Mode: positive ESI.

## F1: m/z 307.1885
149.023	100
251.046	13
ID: Likely formula C18H26O4 ([M+H]+, ion C18H27O4+). Class: Benzene and substituted derivatives. Retention time: 44.7 min.
Ranked candidates for C18H26O4 [M+H]+: Dipentyl phthalate, CCCCCOC(=O)c1ccccc1C(=O)OCCCCC (0.30) | Diisopentyl phthalate, CC(C)CCOC(=O)c1ccccc1C(=O)OCCC(C)C (0.04) | 1-O-butyl 2-O-hexyl benzene-1,2-dicarboxylate, CCCCCCOC(=O)c1ccccc1C(=O)OCCCC (0.03) | none of these (0.63)

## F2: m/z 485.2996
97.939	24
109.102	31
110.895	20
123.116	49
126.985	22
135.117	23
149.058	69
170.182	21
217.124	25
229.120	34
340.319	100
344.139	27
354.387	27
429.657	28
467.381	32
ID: Fragments with one fitting formula: 135.117 C10H15+, 123.116 C9H15+. Retention time: 44.8 min.

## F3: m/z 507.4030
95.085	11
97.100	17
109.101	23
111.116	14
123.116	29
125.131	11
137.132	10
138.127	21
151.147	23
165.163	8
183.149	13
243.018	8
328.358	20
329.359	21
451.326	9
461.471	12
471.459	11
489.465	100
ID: Fragments with one fitting formula: 151.147 C11H19+, 123.116 C9H15+, 109.101 C8H13+. Retention time: 45.0 min.

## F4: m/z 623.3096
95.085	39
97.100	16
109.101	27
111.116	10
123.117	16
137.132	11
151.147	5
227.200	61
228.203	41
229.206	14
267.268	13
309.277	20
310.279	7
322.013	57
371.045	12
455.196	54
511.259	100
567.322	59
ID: Candidate ion formulas, none certain: C26H47N4O13+ 0.10. Fragments with one fitting formula: 123.117 C9H15+, 109.101 C8H13+, 95.085 C7H11+. Retention time: 45.0 min.

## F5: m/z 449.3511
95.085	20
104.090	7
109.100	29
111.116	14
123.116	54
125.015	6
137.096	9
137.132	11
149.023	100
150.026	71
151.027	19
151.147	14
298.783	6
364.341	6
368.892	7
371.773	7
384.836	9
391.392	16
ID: Fragments with one fitting formula: 123.116 C9H15+, 109.100 C8H13+, 95.085 C7H11+. Retention time: 45.2 min.

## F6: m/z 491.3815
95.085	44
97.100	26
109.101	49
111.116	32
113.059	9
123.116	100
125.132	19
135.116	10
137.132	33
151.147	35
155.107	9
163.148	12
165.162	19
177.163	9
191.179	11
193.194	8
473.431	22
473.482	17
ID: Candidate ion formulas, none certain: C29H51N2O4+ 0.72. Assuming C29H51N2O4+: fragments: 123.116 C9H15+, 109.101 C8H13+. Retention time: 45.4 min.

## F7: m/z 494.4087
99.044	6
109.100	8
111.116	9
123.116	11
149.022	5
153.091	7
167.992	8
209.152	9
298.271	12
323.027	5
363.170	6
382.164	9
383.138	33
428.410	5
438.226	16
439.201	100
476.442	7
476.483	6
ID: Fragments with one fitting formula: 123.116 C9H15+, 111.116 C8H15+, 109.100 C8H13+. Retention time: 45.4 min.

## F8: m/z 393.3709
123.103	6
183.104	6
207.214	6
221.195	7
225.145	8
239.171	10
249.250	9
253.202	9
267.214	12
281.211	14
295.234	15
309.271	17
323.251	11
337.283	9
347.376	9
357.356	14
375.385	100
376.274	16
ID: Ion formula C26H49O2+; adduct and structure open. A better scan would help confirm this. Much of the strong signal is not assigned to this ion. Retention time: 45.9 min.

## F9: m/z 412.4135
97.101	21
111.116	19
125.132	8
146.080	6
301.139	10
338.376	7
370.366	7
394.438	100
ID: Tentative composition C26H54NO2+. A better scan would help confirm this. Retention time: 45.9 min.

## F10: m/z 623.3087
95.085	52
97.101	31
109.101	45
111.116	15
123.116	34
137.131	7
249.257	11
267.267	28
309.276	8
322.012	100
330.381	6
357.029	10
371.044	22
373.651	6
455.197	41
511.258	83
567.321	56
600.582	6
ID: Fragments with one fitting formula: 123.116 C9H15+, 109.101 C8H13+, 95.085 C7H11+. Retention time: 46.0 min.

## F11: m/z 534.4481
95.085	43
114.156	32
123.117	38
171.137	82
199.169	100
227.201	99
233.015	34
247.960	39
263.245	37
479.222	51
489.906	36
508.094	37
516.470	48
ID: Fragment formulas: 199.169 C12H23O2+, 171.137 C10H19O2+. Tentative composition C33H60NO4+. Retention time: 46.2 min.

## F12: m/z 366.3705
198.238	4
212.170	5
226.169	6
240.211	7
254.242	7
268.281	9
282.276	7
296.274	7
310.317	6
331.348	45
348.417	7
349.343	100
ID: Tentative composition C24H48NO+. Retention time: 46.4 min.

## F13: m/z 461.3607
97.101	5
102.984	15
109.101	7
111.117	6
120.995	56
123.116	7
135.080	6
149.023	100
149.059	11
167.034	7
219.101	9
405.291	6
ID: Fragments with one fitting formula: 135.080 C9H11O+, 123.116 C9H15+, 109.101 C8H13+. Retention time: 46.4 min.

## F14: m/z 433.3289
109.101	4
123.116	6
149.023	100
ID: Likely formula C27H44O4 ([M+H]+, ion C27H45O4+). Class: Benzene and substituted derivatives. Retention time: 46.5 min.

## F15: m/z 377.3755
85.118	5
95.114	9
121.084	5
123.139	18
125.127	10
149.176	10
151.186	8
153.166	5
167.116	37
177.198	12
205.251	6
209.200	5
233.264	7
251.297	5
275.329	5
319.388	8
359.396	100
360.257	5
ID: Tentative composition C26H49O+. Another ion of the same compound would help confirm this. Much of the strong signal is not assigned to this ion. Retention time: 46.5 min.

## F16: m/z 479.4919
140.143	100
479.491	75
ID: Candidate ion formulas, none certain: C31H63N2O+ 0.43. Fragments with one fitting formula: 140.143 C9H18N+. Retention time: 46.5 min.

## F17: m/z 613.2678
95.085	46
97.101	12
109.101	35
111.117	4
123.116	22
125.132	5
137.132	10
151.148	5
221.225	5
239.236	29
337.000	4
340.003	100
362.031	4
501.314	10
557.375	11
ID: Candidate ion formulas, none certain: C27H41N4O12+ 0.08. Fragments with one fitting formula: 123.116 C9H15+, 109.101 C8H13+, 95.085 C7H11+. Retention time: 46.6 min.

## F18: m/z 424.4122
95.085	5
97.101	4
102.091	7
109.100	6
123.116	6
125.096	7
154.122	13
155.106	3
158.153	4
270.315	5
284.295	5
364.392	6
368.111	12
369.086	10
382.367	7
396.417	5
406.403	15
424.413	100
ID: Tentative composition C27H54NO2+. Another ion of the same compound would help confirm this. Retention time: 46.6 min.

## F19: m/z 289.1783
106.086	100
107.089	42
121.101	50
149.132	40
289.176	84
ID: Main product ions: 149.132 C11H17+, 121.101 C9H13+. Tentative composition C18H25O3+. Retention time: 46.7 min.

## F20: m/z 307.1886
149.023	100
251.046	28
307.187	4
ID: Likely formula C18H26O4 ([M+H]+, ion C18H27O4+). Class: Benzene and substituted derivatives. Retention time: 46.8 min.
Ranked candidates for C18H26O4 [M+H]+: Dipentyl phthalate, CCCCCOC(=O)c1ccccc1C(=O)OCCCCC (0.30) | Diisopentyl phthalate, CC(C)CCOC(=O)c1ccccc1C(=O)OCCC(C)C (0.04) | 1-O-butyl 2-O-hexyl benzene-1,2-dicarboxylate, CCCCCCOC(=O)c1ccccc1C(=O)OCCCC (0.03) | none of these (0.63)

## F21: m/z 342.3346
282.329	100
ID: Ion formula C21H44NO2+; adduct and structure open. A better scan would help confirm this. Retention time: 46.8 min.

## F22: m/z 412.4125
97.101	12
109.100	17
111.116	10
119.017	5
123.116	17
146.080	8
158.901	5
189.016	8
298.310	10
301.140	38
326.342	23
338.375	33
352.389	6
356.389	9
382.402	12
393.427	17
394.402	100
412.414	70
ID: Tentative composition C26H54NO2+. A better scan would help confirm this. Retention time: 46.9 min.

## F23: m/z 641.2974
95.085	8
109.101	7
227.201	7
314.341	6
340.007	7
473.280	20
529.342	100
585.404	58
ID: Fragments with one fitting formula: 109.101 C8H13+, 95.085 C7H11+. Retention time: 47.0 min.

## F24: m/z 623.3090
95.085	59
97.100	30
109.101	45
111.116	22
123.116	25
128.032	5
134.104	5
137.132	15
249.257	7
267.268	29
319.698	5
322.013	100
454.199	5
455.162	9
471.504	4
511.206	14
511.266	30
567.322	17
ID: Fragments with one fitting formula: 109.101 C8H13+, 97.100 C7H13+, 95.085 C7H11+. Retention time: 47.1 min.

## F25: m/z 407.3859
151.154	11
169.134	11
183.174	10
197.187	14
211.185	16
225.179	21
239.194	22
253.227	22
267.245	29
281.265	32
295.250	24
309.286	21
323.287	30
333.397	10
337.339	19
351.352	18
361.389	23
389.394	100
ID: Ion formula C27H51O2+; adduct and structure open. A better scan would help confirm this. Much of the strong signal is not assigned to this ion. Retention time: 47.2 min.

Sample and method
Species: Homo sapiens
MS platform: LTQ Orbitrap Velos
Preparation in this study: MPLEx chloroform/methanol extraction, lipid (organic) phase analysed by LC-MS/MS on LTQ Orbitrap Velos, HSS T3 column, positive mode.
Treatment: icMERS-CoV infection
Material: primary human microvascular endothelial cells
Time: 36 h
Extract: MPLEx chloroform phase (lipids)
Method: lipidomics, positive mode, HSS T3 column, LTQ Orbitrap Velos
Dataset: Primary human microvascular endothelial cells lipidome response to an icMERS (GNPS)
